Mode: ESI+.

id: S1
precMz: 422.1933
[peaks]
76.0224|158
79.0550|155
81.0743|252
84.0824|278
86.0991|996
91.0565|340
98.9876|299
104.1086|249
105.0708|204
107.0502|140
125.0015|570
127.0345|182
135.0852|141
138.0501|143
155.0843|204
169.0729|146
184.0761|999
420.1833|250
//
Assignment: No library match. Formula: undetermined. By mass alone: 105.0708 C8H9+, 104.1086 C5H14NO+, 84.0824 C5H10N+, 79.0550 C6H7+. Often a marker: 104.1086 (choline), 84.0824 (lysine or pipecolate immonium); isomers are possible. Elutes at 2.5 min.

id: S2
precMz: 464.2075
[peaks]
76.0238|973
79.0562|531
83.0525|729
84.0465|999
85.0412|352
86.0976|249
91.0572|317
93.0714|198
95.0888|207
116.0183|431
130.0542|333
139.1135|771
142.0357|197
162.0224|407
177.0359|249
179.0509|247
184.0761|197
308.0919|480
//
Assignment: Composition C19H34N3O8S+; not identified further. Class: Carboxylic acids and derivatives. Confidence 1.00. Elutes at 2.5 min.
Assigned peaks: 85.0412: C3H5N2O+; 86.0976: C5H12N+; 91.0572: C4H11S+; 93.0714: C7H9+; 139.1135: C9H15O+; 142.0357: C2H8NO6+; 162.0224: C5H8NO3S+; 308.0919: C10H18N3O6S+

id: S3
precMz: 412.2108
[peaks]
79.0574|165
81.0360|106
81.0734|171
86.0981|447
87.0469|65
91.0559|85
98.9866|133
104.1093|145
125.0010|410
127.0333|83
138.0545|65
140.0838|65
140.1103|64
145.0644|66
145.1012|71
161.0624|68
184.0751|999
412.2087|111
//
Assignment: Likely formula C17H34NO8P ([M+H]+, ion C17H35NO8P+). This scan alone may not settle the call. Confidence 0.71. Elutes at 2.5 min.
Assigned peaks: 86.0981: C5H12N+; 91.0559: C7H7+; 125.0010: C2H6O4P+; 138.0545: C7H8NO2+; 145.0644: C10H9O+; 145.1012: C11H13+; 412.2087: precursor

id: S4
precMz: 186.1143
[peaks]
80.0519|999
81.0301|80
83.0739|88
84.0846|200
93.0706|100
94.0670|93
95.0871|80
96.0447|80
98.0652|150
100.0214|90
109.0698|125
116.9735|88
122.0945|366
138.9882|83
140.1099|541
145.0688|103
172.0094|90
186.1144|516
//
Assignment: Composition C9H16NO3+; not identified further. This scan alone may not settle the call. Some main peaks are unassigned, so the spectrum may be mixed. Elutes at 2.5 min.

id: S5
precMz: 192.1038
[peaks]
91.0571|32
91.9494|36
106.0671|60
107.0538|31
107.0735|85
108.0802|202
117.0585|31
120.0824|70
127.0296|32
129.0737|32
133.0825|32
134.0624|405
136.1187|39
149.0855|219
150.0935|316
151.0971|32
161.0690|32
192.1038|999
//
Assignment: Composition C11H14NO2+; not identified further. This scan alone may not settle the call. Elutes at 2.5 min.

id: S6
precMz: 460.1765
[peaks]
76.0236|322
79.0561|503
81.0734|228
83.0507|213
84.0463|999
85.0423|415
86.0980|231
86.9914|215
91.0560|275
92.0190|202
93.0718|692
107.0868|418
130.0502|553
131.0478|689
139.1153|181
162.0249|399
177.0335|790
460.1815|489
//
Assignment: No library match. Formula: undetermined. By mass alone: 130.0502 C5H8NO3+, 107.0868 C8H11+, 86.0980 C5H12N+, 83.0507 C5H7O+. Elutes at 2.5 min.

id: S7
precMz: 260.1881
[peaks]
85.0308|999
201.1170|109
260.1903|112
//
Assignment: Composition C13H26NO4+; not identified further. This scan alone may not settle the call. Some main peaks are unassigned, so the spectrum may be mixed. Elutes at 2.5 min.

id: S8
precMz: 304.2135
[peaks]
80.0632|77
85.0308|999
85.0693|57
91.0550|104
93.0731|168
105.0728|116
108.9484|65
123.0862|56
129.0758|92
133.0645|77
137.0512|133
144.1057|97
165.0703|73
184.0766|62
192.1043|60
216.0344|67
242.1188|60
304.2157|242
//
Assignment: Composition C15H30NO5+; not identified further. This scan alone may not settle the call. Some main peaks are unassigned, so the spectrum may be mixed. Elutes at 2.5 min.

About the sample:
Species: Mus musculus
MS platform: maXis
Preparation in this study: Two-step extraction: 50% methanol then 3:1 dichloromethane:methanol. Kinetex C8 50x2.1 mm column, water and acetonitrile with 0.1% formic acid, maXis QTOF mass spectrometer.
Sample metadata: material: heart tissue; health: acute Trypanosoma cruzi infection (Chagas disease)
Title: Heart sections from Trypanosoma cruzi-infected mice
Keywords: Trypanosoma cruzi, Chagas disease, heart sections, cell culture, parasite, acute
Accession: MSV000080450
